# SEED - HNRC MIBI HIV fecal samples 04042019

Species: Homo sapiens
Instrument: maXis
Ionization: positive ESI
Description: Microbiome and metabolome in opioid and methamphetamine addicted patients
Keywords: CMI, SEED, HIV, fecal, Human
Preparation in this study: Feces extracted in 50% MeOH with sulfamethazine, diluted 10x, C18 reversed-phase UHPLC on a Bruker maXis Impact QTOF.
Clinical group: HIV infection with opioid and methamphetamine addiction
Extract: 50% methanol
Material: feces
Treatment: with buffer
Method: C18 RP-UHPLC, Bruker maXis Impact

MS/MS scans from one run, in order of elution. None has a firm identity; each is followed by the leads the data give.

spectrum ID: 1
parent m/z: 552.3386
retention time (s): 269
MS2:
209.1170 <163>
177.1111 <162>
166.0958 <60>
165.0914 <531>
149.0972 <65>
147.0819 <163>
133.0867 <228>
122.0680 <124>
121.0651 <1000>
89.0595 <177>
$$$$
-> [M+NH4]+ of C26H46O11, probably OCCOCCOCCOCCOCCOCCOCCOCCOCCOCCOc1ccccc1.
Peaks: 89.0595: C4H9O2+ from *CCOCCO | 121.0651: C8H9O+ from *CCOc1ccccc1 | 149.0972: C10H13O+ | 165.0914: C10H13O2+ from *CCOCCOc1ccccc1 | 209.1170: C12H17O3+ from *CCOCCOCCOc1ccccc1
Structure candidates for C26H46O11 [M+NH4]+, most likely first: OCCOCCOCCOCCOCCOCCOCCOCCOCCOCCOc1ccccc1: 0.73 | other: 0.27

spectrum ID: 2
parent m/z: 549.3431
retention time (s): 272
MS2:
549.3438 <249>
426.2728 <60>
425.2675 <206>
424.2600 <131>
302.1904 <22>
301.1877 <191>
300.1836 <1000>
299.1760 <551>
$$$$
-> Likely formula C32H44N4O4 ([M+H]+, ion C32H45N4O4+). A better scan would help confirm this.
Peaks: 299.1760: C18H23N2O2+ | 300.1836: C18H24N2O2+• | 424.2600: C25H34N3O3+ | 425.2675: C25H35N3O3+• | 549.3438: C32H45N4O4+ (precursor)

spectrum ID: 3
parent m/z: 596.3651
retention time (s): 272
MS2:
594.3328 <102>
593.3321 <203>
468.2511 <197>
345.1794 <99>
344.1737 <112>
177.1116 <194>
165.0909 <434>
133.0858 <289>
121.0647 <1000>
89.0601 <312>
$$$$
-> [M+NH4]+ of C28H50O12, probably OCCOCCOCCOCCOCCOCCOCCOCCOCCOCCOCCOc1ccccc1. Class: Phenol ethers.
Peaks: 89.0601: C4H9O2+ from *CCOCCO | 121.0647: C8H9O+ from *CCOc1ccccc1 | 165.0909: C10H13O2+ from *CCOCCOc1ccccc1 | 177.1116: C8H17O4+ from *CCOCCOCCOCCO
Structure candidates for C28H50O12 [M+NH4]+, most likely first: OCCOCCOCCOCCOCCOCCOCCOCCOCCOCCOCCOc1ccccc1: 0.71 | other: 0.29

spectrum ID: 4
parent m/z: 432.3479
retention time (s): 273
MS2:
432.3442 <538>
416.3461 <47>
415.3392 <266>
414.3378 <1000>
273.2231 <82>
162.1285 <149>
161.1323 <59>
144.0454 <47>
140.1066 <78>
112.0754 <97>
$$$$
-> Losses from the precursor: H2O to 414.3378. Candidate ion formulas, none certain: C27H46NO3+ (45% of fragment height). The first would be C27H45NO3 as [M+H]+. If C27H46NO3+: assigned ions: 414.3378 C27H44NO2+, 162.1285 C11H16N+, 161.1323 C12H17+, 144.0454 C9H6NO+, 140.1066 C8H14NO+, 112.0754 C6H10NO+. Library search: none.

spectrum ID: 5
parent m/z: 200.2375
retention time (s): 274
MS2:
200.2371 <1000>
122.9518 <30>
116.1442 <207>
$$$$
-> Ion formula C13H30N+; adduct and structure open.
Peaks: 116.1442: C7H18N+ (C6H12 lost) | 200.2371: C13H30N+ (precursor)

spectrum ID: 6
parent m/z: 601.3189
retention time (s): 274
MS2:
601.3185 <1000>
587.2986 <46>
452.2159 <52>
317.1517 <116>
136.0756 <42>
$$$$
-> Ion formula C28H50NaO12+; adduct and structure open. This ion alone may not settle the call.

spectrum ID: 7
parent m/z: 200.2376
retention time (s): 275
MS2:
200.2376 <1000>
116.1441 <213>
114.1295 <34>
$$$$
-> Ion formula C13H30N+; adduct and structure open.
Peaks: 116.1441: C7H18N+ (C6H12 lost) | 200.2376: C13H30N+ (precursor)

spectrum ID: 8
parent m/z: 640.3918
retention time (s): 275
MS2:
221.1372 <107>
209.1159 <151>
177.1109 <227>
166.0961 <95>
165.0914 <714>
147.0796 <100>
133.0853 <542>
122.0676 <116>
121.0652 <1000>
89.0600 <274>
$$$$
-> [M+NH4]+ of C30H54O13, probably OCCOCCOCCOCCOCCOCCOCCOCCOCCOCCOCCOCCOc1ccccc1.
Peaks: 89.0600: C4H9O2+ from *CCOCCO | 121.0652: C8H9O+ from *CCOc1ccccc1 | 147.0796: C10H11O+ | 165.0914: C10H13O2+ from *CCOCCOc1ccccc1
Structure candidates for C30H54O13 [M+NH4]+, most likely first: OCCOCCOCCOCCOCCOCCOCCOCCOCCOCCOCCOCCOc1ccccc1: 0.73 | other: 0.27

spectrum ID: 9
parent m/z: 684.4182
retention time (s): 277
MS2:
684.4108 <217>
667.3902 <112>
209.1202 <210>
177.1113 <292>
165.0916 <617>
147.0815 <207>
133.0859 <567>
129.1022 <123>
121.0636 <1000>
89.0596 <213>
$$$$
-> Ion formula C32H62NO14+; adduct and structure open. A better scan would help confirm this.
Peaks: 89.0596: C4H9O2+ | 147.0815: C10H11O+ | 165.0916: C10H13O2+ | 177.1113: C8H17O4+ | 209.1202: C15H15N+• | 667.3902: C32H59O14+ (NH3 lost) | 684.4108: C32H62NO14+ (precursor)

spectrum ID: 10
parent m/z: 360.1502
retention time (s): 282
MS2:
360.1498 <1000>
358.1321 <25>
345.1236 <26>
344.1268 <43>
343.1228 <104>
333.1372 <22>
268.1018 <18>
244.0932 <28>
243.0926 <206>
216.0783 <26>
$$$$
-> Likely formula C25H17N3 ([M+H]+, ion C25H18N3+). A better scan would help confirm this.
Peaks: 243.0926: C17H11N2+ | 343.1228: C25H15N2+ (NH3 lost) | 360.1498: C25H18N3+ (precursor)
Structure candidates for C25H17N3 [M+H]+, most likely first: Turbomycin A, C1=Nc2ccccc2C1=C(c1c[nH]c2ccccc12)c1c[nH]c2ccccc12: 0.36 | 2-[bis(1H-indol-2-yl)methylidene]indole, C1=c2ccccc2=NC1=C(c1cc2ccccc2[nH]1)c1cc2ccccc2[nH]1: 0.03 | C1=C2NC(=c3ccc(cc3)=Nc3ccc2cc3)C=C1c1c[nH]c2ccccc12: 0.03 | c1ccc2c(c1)NC1c3cc4[nH]c5ccccc5c4cc3-c3ccccc3N21: 0.03 | other: 0.55

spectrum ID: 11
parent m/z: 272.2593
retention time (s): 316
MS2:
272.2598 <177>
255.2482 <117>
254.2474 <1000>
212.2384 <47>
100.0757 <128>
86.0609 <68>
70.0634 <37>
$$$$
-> Likely formula C16H33NO2 ([M+H]+, ion C16H34NO2+).
Peaks: 86.0609: C4H8NO+ | 100.0757: C5H10NO+ | 212.2384: C14H30N+ (C2H4O2 lost) | 254.2474: C16H32NO+ (H2O lost) | 272.2598: C16H34NO2+ (precursor)
Structure candidates for C16H33NO2 [M+H]+, most likely first: CCCCCCCCCCCCN1CCOC(O)C1 (in silico): 0.11 | other: 0.89

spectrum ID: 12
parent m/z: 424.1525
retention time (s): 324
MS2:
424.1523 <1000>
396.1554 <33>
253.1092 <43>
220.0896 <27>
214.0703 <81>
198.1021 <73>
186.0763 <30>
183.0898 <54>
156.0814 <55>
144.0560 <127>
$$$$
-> Small ions: 156.0814 C11H10N+, 144.0560 C8H6N3+. No confident formula. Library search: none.

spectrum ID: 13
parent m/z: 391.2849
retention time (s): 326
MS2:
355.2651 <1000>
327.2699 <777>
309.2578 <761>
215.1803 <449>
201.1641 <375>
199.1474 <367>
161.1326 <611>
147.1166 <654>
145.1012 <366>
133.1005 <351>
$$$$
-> Ion formula C24H39O4+; adduct and structure open.
Peaks: 145.1012: C11H13+ | 147.1166: C11H15+ | 161.1326: C12H17+ | 199.1474: C15H19+ | 201.1641: C15H21+ | 215.1803: C16H23+ | 309.2578: C23H33+ (CH6O4 lost)

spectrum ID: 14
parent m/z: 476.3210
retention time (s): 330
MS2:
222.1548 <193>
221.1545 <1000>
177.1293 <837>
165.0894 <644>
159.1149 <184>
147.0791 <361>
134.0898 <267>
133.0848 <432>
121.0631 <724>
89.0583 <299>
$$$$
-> Ion formula C24H46NO8+; adduct and structure open. A better scan would help confirm this.

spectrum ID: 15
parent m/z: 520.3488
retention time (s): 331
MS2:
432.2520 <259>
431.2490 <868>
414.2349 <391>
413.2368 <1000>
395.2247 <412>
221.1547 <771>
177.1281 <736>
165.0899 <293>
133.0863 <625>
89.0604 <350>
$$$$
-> Best ion formula, uncertain: C26H50NO9+. A better scan would help confirm this.

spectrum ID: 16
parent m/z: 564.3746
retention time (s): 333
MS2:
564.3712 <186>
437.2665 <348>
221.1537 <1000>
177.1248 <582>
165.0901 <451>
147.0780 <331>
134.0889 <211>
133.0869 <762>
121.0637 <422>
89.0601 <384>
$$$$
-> Best ion formula, uncertain: C28H54NO10+. This spectrum alone may not be enough to confirm it.

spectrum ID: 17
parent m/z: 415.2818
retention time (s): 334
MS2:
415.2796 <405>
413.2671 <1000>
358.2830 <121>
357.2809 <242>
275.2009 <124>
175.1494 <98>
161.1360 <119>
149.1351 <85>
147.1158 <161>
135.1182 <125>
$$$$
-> Ion formula C24H40NaO4+; adduct and structure open.

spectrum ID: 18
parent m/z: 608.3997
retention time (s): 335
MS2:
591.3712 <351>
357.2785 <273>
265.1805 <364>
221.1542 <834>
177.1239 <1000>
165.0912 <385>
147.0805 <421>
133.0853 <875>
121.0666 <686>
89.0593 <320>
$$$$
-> Ion formula C30H58NO11+; adduct and structure open.
Peaks: 89.0593: C4H9O2+ | 147.0805: C10H11O+ | 165.0912: C10H13O2+ | 221.1542: C14H21O2+ | 265.1805: C16H25O3+

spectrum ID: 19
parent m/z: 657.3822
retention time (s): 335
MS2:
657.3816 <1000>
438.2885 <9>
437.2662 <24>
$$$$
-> Best ion formula, uncertain: C32H58NaO12+. This ion alone may not settle the call.

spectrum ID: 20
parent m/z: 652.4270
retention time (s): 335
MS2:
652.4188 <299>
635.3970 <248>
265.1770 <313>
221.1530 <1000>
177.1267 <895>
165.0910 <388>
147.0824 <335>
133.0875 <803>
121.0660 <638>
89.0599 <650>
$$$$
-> Best ion formula, uncertain: C32H62NO12+. A better scan would help confirm this.
Peaks: 89.0599: C4H9O2+ | 165.0910: C10H13O2+ | 177.1267: C12H17O+ | 221.1530: C14H21O2+

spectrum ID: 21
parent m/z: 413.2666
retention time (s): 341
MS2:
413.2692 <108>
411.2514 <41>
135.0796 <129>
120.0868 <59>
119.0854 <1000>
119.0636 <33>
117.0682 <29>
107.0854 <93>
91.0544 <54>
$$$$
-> [M+Na]+ of C24H38O4; a weak lead is 7alpha-hydroxy-3-oxo-5beta-cholan-24-oate, CC(CCC(=O)O)C1CCC2C3C(O)CC4CC(=O)CCC4(C)C3CCC12C or something close to it.
Peaks: 91.0544: C7H7+ | 107.0854: C8H11+ | 119.0854: C9H11+ | 135.0796: C9H11O+ | 413.2692: C24H38NaO4+ (precursor)
Structure candidates for C24H38O4 [M+Na]+, most likely first: 7alpha-hydroxy-3-oxo-5beta-cholan-24-oate, CC(CCC(=O)O)C1CCC2C3C(O)CC4CC(=O)CCC4(C)C3CCC12C: 0.26 | CC(CCC(=O)O)C1CCC2C3CC(=O)C4CC(O)CCC4(C)C3CCC12C: 0.17 | Apocholic acid, CC(CCC(=O)O)C1CCC2=C3CCC4CC(O)CCC4(C)C3CC(O)C21C: 0.13 | 3beta-Hydroxy-11-oxo-5beta-cholan-24-oic Acid, CC(CCC(=O)O)C1CCC2C3CCC4CC(O)CCC4(C)C3C(=O)CC12C: 0.07 | other: 0.37

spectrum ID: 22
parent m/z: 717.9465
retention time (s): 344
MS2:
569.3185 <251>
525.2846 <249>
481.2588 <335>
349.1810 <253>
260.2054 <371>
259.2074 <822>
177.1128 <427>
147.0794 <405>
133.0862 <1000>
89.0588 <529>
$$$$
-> No confident formula. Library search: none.

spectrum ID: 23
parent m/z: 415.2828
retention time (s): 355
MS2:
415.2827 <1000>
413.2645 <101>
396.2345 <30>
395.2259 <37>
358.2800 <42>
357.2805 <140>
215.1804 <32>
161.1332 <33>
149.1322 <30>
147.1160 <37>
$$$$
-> Ion formula C24H40NaO4+; adduct and structure open. A better scan would help confirm this.

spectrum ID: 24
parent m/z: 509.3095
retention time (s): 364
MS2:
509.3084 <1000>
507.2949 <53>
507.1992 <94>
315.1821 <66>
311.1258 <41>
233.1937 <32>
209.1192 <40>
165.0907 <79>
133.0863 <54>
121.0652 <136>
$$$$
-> Best ion formula, uncertain: C26H46NaO8+. This ion alone may not settle the call.

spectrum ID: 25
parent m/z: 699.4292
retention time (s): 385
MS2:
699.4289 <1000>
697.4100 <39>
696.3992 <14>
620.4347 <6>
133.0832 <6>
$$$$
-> Best ion formula, uncertain: C35H64NaO12+. This ion alone may not settle the call.

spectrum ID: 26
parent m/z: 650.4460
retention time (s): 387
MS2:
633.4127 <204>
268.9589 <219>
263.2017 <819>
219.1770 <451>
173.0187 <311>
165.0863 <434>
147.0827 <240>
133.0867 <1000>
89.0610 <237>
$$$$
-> Best ion formula, uncertain: C33H64NO11+. A better scan would help confirm this.

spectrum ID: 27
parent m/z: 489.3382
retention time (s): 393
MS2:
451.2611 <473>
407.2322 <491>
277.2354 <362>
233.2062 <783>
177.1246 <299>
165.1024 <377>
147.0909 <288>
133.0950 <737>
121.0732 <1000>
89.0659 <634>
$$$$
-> Small ions: 165.1024 C9H13N2O+. No confident formula. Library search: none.

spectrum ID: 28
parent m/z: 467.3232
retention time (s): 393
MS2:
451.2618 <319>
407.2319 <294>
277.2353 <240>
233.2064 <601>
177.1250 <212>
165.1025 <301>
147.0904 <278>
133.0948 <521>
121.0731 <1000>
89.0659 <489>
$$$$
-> Small ions: 165.1025 C9H13N2O+. No confident formula. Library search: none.

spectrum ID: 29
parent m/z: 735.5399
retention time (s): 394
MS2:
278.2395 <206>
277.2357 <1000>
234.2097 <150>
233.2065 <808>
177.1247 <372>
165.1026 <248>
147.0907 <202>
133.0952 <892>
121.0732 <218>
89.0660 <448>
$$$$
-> Small ions: 165.1026 C9H13N2O+. No confident formula. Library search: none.

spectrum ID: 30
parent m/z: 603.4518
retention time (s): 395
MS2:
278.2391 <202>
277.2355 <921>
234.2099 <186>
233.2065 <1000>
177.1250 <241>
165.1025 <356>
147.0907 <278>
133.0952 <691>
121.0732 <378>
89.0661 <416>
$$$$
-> Small ions: 165.1025 C9H13N2O+. No confident formula. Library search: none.

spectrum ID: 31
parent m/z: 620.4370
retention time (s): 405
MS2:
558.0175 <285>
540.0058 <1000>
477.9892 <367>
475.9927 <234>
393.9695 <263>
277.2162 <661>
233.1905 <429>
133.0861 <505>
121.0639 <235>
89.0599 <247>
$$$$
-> Ion formula C32H62NO10+; adduct and structure open.

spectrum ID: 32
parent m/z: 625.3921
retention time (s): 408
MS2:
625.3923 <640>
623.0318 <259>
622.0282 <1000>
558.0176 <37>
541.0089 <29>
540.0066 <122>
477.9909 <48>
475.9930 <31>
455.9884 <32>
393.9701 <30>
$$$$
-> Ion formula C32H58NaO10+; adduct and structure open. This ion alone may not settle the call. Much of the strong signal is not assigned to this ion.

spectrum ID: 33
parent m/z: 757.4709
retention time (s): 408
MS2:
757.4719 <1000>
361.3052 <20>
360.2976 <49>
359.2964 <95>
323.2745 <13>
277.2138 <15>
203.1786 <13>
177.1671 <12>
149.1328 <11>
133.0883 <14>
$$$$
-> Best ion formula, uncertain: C38H70NaO13+. This ion alone may not settle the call.

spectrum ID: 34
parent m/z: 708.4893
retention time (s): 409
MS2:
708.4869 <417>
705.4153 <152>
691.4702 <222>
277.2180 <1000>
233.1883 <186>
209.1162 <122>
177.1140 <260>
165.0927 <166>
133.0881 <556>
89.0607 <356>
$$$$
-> Ion formula C36H70NO12+; adduct and structure open. A better scan would help confirm this.
